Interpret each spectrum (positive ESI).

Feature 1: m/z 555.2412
555.2414 <999> C25H40NaO12+ (precursor)
553.2560 <406>
496.2241 <79> C23H37NaO10+•
495.2185 <86> C23H36NaO10+ (C2H4O2 lost)
493.2382 <116> C24H38NaO9+ (CH2O3 lost)
436.2062 <53>
435.1998 <72>
434.2236 <68> C22H35NaO7+•
289.1518 <44>
231.1772 <41>
173.1324 <173> C13H17+
149.0252 <40>
145.0990 <38>
131.0839 <80>
Annotation: Tentative composition C25H40NaO12+. This ion alone may not settle the call. (p = 0.73). RT = 5.2 min

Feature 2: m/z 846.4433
438.1991 <39>
437.1934 <356> C26H29O6+
433.2403 <92>
432.2360 <409> C24H34NO6+
417.2176 <54>
416.2149 <372>
415.2115 <999> C24H31O6+
281.1385 <109> C15H21O5+
135.0791 <160> C9H11O+
120.0877 <75>
119.0845 <511> C9H11+
Annotation: Tentative composition C48H64NO12+. This ion alone may not settle the call. (p = 0.69). RT = 5.3 min

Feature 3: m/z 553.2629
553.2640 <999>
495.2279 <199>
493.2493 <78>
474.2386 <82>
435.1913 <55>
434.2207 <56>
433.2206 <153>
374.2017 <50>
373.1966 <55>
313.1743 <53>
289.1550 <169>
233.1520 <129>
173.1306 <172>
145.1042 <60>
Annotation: Tentative composition C26H42NaO11+. This scan alone may not settle the call. RT = 5.2 min

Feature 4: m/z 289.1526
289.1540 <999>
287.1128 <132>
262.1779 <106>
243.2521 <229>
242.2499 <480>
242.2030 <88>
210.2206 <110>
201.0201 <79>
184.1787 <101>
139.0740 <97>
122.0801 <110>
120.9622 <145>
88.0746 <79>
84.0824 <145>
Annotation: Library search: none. No formula scored well. Low-mass fragments fit 122.0801 C4H12NO3+, 88.0746 C4H10NO+. RT = 5.2 min

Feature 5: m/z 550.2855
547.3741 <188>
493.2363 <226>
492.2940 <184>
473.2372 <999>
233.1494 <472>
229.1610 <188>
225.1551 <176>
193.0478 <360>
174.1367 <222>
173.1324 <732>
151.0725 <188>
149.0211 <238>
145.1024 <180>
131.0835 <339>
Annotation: Tentative composition C25H44NO12+. This scan alone may not settle the call. RT = 5.2 min

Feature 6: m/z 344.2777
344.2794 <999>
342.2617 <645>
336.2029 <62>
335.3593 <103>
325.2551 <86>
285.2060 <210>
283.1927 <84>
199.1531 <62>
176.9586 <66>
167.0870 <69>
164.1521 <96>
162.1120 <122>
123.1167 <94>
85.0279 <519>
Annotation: Tentative composition C19H38NO4+. RT = 5.2 min

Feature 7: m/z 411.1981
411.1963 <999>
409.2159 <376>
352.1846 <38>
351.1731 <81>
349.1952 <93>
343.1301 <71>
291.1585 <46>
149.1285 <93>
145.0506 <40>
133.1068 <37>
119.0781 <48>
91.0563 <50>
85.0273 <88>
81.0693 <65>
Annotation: Tentative composition C19H32NaO8+. RT = 5.2 min

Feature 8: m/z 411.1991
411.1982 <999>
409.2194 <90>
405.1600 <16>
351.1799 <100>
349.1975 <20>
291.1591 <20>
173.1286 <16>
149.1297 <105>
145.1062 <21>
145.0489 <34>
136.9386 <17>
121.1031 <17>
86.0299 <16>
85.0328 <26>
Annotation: Tentative composition C19H32NaO8+. RT = 5.2 min

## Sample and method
Organism or sample type: Homo sapiens
Instrument: maXis
Study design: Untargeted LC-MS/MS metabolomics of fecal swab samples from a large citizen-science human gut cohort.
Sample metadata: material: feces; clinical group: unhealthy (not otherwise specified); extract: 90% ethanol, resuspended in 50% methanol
Study: AmericanGut3K dataset
